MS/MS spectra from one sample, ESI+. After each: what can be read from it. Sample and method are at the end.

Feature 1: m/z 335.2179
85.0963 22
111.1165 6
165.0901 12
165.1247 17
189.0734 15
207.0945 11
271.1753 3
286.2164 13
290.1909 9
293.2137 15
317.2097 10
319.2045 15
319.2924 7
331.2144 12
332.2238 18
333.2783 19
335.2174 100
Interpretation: Ion formula probably C18H32NaO4+. This scan alone may not settle the call. Eluted at 285 s.

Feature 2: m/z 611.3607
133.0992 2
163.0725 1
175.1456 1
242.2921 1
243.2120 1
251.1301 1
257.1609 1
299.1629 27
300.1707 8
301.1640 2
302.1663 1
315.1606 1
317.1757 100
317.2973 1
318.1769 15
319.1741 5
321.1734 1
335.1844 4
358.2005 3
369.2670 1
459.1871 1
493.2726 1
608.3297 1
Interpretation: Ion formula probably C28H60NaO8S2+. Eluted at 288 s.

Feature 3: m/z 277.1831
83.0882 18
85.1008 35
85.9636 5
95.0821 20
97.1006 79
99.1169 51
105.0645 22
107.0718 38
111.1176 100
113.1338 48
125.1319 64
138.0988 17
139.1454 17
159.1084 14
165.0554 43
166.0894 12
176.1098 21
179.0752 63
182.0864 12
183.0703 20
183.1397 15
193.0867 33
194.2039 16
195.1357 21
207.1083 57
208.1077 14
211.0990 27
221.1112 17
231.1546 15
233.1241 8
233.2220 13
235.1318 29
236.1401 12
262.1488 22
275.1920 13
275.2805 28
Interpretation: Ion formula probably C14H29O3S+. This scan alone may not settle the call. Eluted at 286 s.

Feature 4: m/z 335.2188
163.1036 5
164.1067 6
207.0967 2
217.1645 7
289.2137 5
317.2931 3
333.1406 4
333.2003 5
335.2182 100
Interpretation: Ion formula probably C20H31O4+. This scan alone may not settle the call. Eluted at 282 s.

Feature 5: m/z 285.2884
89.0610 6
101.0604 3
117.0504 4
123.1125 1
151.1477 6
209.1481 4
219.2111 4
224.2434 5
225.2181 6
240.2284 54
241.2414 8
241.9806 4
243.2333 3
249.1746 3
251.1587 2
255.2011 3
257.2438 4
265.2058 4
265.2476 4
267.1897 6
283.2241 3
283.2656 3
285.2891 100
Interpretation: Ion formula C17H37N2O+; adduct and structure open. This scan alone may not settle the call. Eluted at 290 s.

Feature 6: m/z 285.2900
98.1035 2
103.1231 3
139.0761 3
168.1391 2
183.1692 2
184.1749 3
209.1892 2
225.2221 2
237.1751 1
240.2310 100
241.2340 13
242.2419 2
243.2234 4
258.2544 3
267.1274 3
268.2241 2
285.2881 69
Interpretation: Likely formula C17H36N2O ([M+H]+, ion C17H37N2O+). This scan alone may not settle the call. Eluted at 286 s.
Structure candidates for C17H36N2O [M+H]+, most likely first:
N-[3-(Dimethylamino)propyl]dodecanamide, CCCCCCCCCCCC(=O)NCCCN(C)C 0.09
N-[2-(dimethylamino)ethyl]tridecanamide, CCCCCCCCCCCCC(=O)NCCN(C)C 0.04
N-[3-(ethylamino)propyl]dodecanamide, CCCCCCCCCCCC(=O)NCCCNCC 0.03
not listed 0.84
Peak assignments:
285.2881 precursor
240.2310 C15H30NO+ loss of C2H7N

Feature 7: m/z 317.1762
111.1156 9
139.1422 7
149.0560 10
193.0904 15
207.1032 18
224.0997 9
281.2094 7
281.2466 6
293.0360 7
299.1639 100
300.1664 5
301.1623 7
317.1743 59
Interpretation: Ion formula C19H25O4+; adduct and structure open. This scan alone may not settle the call. Eluted at 289 s.
Structure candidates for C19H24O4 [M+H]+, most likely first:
C=C(C)C1CC(C)=CC1c1c(O)cc(CCC)c(C(=O)O)c1O 0.21
not listed 0.79
Peak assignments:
317.1743 precursor
299.1639 C19H23O3+ loss of H2O
111.1156 C8H15+

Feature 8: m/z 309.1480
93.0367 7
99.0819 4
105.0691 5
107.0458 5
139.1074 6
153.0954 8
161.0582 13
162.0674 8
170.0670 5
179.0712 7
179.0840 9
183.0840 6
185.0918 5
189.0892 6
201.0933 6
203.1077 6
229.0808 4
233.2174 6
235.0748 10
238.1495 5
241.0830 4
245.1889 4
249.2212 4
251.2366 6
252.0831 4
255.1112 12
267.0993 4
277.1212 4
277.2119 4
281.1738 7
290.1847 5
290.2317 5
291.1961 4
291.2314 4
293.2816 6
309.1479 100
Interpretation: Ion formula probably C20H21O3+. Eluted at 289 s.

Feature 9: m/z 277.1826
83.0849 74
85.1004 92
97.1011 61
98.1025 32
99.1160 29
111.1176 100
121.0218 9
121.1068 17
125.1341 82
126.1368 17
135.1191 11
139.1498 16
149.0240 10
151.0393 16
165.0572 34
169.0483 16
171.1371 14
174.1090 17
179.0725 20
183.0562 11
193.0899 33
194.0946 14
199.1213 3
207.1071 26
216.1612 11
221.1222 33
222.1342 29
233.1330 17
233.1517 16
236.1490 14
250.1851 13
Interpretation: Ion formula probably C14H29O3S+. Eluted at 289 s.
Peak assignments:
193.0899 C8H17O3S+ loss of C6H12
179.0725 C7H15O3S+ loss of C7H14
171.1371 C10H19O2+ loss of C4H10OS
165.0572 C6H13O3S+ loss of C8H16
111.1176 C8H15+ loss of C6H14O3S
99.1160 C7H15+ loss of C7H14O3S
97.1011 C7H13+ loss of C7H16O3S
85.1004 C6H13+ loss of C8H16O3S
83.0849 C6H11+ loss of C8H18O3S

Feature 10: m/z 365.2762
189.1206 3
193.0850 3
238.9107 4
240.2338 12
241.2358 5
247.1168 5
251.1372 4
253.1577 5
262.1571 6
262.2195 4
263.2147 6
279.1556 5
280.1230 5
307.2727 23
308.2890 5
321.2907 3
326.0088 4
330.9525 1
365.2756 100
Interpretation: Likely Lauramidopropyl betaine, CCCCCCCCCCCC(=O)NCCC[N+](C)(C)CC(=O)[O-] or a close isomer (C19H38N2O3, [M+Na]+). Eluted at 280 s.

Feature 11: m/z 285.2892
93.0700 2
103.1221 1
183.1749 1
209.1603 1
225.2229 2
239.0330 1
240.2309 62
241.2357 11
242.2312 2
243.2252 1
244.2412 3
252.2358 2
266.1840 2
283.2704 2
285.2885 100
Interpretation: Likely formula C17H36N2O ([M+H]+, ion C17H37N2O+). This scan alone may not settle the call. Eluted at 289 s.
Structure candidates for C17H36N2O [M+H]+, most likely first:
N-[3-(Dimethylamino)propyl]dodecanamide, CCCCCCCCCCCC(=O)NCCCN(C)C 0.09
N-[2-(dimethylamino)ethyl]tridecanamide, CCCCCCCCCCCCC(=O)NCCN(C)C 0.04
N-[3-(ethylamino)propyl]dodecanamide, CCCCCCCCCCCC(=O)NCCCNCC 0.03
not listed 0.84
Peak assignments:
285.2885 precursor
240.2309 C15H30NO+ loss of C2H7N

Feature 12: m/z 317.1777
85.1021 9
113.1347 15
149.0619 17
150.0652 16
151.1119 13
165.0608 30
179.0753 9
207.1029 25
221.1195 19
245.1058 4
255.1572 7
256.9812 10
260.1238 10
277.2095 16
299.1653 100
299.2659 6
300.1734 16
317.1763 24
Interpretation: Ion formula probably C14H30NaO4S+. This ion alone may not settle the call. Eluted at 283 s.
Peak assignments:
317.1763 precursor
299.1653 C14H28NaO3S+ loss of H2O
255.1572 C12H24NaO4+ loss of C2H6S
221.1195 C10H21O3S+ loss of C4H9NaO
207.1029 C9H19O3S+ loss of C5H11NaO
151.1119 C10H15O+ loss of C4H15NaO3S
149.0619 C6H13O2S+ loss of C8H17NaO2
85.1021 C6H13+

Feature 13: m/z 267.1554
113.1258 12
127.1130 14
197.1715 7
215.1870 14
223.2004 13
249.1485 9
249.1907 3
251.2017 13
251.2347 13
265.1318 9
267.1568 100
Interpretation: Ion formula probably C13H24NaO4+. This scan alone may not settle the call. Eluted at 275 s.

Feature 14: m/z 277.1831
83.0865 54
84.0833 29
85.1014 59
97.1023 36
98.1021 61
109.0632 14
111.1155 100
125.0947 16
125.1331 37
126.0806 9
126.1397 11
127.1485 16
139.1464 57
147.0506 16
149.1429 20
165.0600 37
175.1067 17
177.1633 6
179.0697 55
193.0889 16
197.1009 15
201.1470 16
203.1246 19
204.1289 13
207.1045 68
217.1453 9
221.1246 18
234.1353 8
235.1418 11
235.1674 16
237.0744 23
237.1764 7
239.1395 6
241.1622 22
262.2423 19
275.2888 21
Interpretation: Ion formula probably C14H29O3S+. This scan alone may not settle the call. Eluted at 290 s.

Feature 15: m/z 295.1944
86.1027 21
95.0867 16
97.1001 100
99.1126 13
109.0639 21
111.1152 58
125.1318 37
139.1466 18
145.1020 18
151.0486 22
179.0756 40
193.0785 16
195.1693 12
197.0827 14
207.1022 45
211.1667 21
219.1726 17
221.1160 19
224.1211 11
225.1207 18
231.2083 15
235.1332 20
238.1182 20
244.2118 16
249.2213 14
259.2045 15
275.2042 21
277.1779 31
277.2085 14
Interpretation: Ion formula probably C14H31O4S+. This scan alone may not settle the call. Some main peaks are unassigned, so the spectrum may be mixed. Eluted at 286 s.

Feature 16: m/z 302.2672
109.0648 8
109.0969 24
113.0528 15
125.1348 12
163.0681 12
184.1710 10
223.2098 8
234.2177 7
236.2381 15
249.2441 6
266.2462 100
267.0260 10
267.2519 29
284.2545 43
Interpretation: Ion formula probably C17H36NO3+. This scan alone may not settle the call. Eluted at 278 s.

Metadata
Organism: Homo sapiens
Instrument: maXis
Preparation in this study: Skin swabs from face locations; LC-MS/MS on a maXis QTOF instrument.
Material: facial skin swab
Treatment: Colgate facial cleanser
Time: day 1, 24 hours after first use
Study: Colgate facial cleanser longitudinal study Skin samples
